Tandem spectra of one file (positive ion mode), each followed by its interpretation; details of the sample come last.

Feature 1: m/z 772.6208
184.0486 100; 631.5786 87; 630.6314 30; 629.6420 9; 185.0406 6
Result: Best ion formula, uncertain: C44H87NO7P+. Likely class: Glycerophospholipids. Eluted at 1308 s.
Assigned peaks: 631.5786 C38H80O4P+

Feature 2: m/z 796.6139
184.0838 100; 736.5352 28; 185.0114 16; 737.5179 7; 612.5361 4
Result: Best ion formula, uncertain: C46H85NO7P+. The selected precursor is its M+2 isotope peak. Eluted at 1209 s.

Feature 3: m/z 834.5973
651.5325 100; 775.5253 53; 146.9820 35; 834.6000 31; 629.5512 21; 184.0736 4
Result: Best ion formula, uncertain: C46H86NNaO8P+. Likely class: Glycerophospholipids. Eluted at 1297 s.
Assigned peaks: 146.9820 C2H5NaO4P+; 629.5512 C41H73O4+; 775.5253 C43H77NaO8P+; 834.6000 C46H86NNaO8P+ precursor

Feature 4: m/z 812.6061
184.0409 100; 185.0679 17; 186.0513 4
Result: Ion formula C46H85NO8P+; adduct and structure open. The selected precursor is its M+2 isotope peak. Eluted at 1253 s.

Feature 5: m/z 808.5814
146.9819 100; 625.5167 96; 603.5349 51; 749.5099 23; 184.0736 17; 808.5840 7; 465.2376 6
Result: Likely formula C44H84NO8P ([M+Na]+, ion C44H84NNaO8P+). Likely class: Glycerophospholipids. Eluted at 1268 s.
Assigned peaks: 146.9819 C2H5NaO4P+; 465.2376 C23H39NaO6P+; 749.5099 C41H75NaO8P+; 808.5840 C44H84NNaO8P+ precursor

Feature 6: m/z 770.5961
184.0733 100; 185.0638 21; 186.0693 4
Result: Tentatively the lipid PC O-36:4 (C44H82NO7P, [M+H]+). The selected precursor is its M+2 isotope peak. Eluted at 1203 s.

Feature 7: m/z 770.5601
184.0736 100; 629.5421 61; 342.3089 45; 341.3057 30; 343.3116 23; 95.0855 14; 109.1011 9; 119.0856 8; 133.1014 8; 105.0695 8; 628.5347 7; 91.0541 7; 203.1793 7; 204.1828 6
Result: Mass differences fit C2H8NO4P to 629.5421. Low-mass fragments fit 133.1014 C10H13+, 119.0856 C9H11+, 109.1011 C8H13+, 105.0695 C8H9+, 95.0855 C7H11+, 91.0541 C7H7+. Eluted at 1271 s.

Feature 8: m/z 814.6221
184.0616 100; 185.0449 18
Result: Best ion formula, uncertain: C46H87NO8P+. The selected precursor is its M+2 isotope peak. Eluted at 1316 s.

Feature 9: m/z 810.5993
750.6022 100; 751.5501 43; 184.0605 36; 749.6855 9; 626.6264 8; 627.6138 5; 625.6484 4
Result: Best ion formula, uncertain: C46H85NO8P+. A better scan would help confirm this. Eluted at 1261 s.

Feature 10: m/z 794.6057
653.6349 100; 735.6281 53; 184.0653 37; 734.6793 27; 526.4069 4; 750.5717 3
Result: Best ion formula, uncertain: C46H85NO7P+. A better scan would help confirm this. Eluted at 1304 s.

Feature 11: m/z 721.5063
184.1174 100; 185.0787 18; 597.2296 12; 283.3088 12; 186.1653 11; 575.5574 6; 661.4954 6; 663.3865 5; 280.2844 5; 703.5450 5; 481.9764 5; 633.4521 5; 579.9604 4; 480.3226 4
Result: Best ion formula, uncertain: C38H73O12+. A better scan would help confirm this. Some main peaks are unassigned, so the spectrum may be mixed. Eluted at 1275 s.

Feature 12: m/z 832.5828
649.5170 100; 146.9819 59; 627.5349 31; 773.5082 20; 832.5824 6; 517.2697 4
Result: Tentatively the lipid PC 38:4 (C46H84NO8P, [M+Na]+). Eluted at 1213 s.
Assigned peaks: 146.9819 C2H5NaO4P+; 517.2697 C27H43NaO6P+; 773.5082 C43H75NaO8P+; 832.5824 C46H84NNaO8P+ precursor

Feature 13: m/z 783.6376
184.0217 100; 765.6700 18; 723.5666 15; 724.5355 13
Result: Best ion formula, uncertain: C45H88N2O6P+. A better scan would help confirm this. Some main peaks are unassigned, so the spectrum may be mixed. Eluted at 1253 s.

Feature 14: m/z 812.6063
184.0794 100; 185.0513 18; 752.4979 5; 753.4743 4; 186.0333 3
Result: Best ion formula, uncertain: C46H85NO8P+. The selected precursor is its M+2 isotope peak. Eluted at 1205 s.

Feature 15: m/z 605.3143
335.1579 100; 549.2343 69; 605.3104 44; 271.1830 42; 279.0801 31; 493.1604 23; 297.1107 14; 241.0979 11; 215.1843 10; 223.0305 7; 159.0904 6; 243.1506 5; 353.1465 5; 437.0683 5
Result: Ion formula C33H51O6P2+; adduct and structure open. A better scan would help confirm this. Eluted at 1229 s.

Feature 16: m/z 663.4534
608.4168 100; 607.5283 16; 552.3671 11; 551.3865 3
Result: [M+H]+ of C42H63O4P, probably Tris(2,4-di-tert-butylphenyl)phosphate, CC(C)(C)c1ccc(OP(=O)(Oc2ccc(C(C)(C)C)cc2C(C)(C)C)Oc2ccc(C(C)(C)C)cc2C(C)(C)C)c(C(C)(C)C)c1. Likely class: Organic phosphoric acids and derivatives. A better scan would help confirm this. Eluted at 1275 s.
Structure candidates for C42H63O4P [M+H]+, most likely first: Tris(2,4-di-tert-butylphenyl)phosphate, CC(C)(C)c1ccc(OP(=O)(Oc2ccc(C(C)(C)C)cc2C(C)(C)C)Oc2ccc(C(C)(C)C)cc2C(C)(C)C)c(C(C)(C)C)c1: 0.78; not listed: 0.22

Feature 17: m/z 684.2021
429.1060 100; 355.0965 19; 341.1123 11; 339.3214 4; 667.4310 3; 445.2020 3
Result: Likely siloxane background ion. A better scan would help confirm this. Eluted at 1316 s.

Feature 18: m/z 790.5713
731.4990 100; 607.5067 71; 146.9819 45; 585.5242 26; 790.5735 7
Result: Likely formula C44H82NO7P ([M+Na]+, ion C44H82NNaO7P+). Likely class: Glycerophospholipids. Eluted at 1209 s.
Assigned peaks: 146.9819 C2H5NaO4P+; 731.4990 C41H73NaO7P+; 790.5735 C44H82NNaO7P+ precursor

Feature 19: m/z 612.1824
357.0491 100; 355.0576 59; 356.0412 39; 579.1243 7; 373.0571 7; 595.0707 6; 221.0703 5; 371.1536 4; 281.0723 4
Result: Likely siloxane background ion. A better scan would help confirm this. Eluted at 1235 s.

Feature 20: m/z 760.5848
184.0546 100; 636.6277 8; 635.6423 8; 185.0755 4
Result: Best ion formula, uncertain: C42H83NO8P+. A better scan would help confirm this. Some main peaks are unassigned, so the spectrum may be mixed. Eluted at 1281 s.

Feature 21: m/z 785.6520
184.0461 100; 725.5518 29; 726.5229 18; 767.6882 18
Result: Best ion formula, uncertain: C45H90N2O6P+. A better scan would help confirm this. Eluted at 1322 s.

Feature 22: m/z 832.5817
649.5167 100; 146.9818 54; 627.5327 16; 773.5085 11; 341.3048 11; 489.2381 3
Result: Tentatively the lipid PC 38:4 (C46H84NO8P, [M+Na]+). Eluted at 1248 s.
Assigned peaks: 146.9818 C2H5NaO4P+; 341.3048 C21H41O3+; 773.5085 C43H75NaO8P+

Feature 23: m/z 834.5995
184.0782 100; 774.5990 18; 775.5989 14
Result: Best ion formula, uncertain: C48H85NO8P+. A better scan would help confirm this. Some main peaks are unassigned, so the spectrum may be mixed. Eluted at 1216 s.

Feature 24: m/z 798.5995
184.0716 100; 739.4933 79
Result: Best ion formula, uncertain: C45H85NO8P+. Eluted at 1236 s.

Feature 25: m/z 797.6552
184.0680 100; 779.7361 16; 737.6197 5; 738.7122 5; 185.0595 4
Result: Best ion formula, uncertain: C46H90N2O6P+. A better scan would help confirm this. Eluted at 1297 s.

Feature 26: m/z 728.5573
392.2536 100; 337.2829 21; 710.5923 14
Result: Best ion formula, uncertain: C41H79NO7P+. A better scan would help confirm this. Eluted at 1330 s.

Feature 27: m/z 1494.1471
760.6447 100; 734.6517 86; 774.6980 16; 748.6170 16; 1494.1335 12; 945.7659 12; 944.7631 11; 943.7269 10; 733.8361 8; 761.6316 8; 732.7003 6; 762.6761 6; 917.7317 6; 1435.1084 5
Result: Best ion formula, uncertain: C80H164N2NaO16P2+. This ion alone may not settle the call. Some main peaks are unassigned, so the spectrum may be mixed. Eluted at 1226 s.

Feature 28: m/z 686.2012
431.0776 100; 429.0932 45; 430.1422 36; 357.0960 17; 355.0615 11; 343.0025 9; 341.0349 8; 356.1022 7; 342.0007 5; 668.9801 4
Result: Likely siloxane background ion. A better scan would help confirm this. Eluted at 1308 s.

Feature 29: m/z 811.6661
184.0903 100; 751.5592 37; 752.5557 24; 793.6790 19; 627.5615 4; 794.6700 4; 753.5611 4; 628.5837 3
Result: Best ion formula, uncertain: C47H92N2O6P+. A better scan would help confirm this. Eluted at 1333 s.

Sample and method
Organism: Homo sapiens
Acquired on: LTQ Velos ETD
Run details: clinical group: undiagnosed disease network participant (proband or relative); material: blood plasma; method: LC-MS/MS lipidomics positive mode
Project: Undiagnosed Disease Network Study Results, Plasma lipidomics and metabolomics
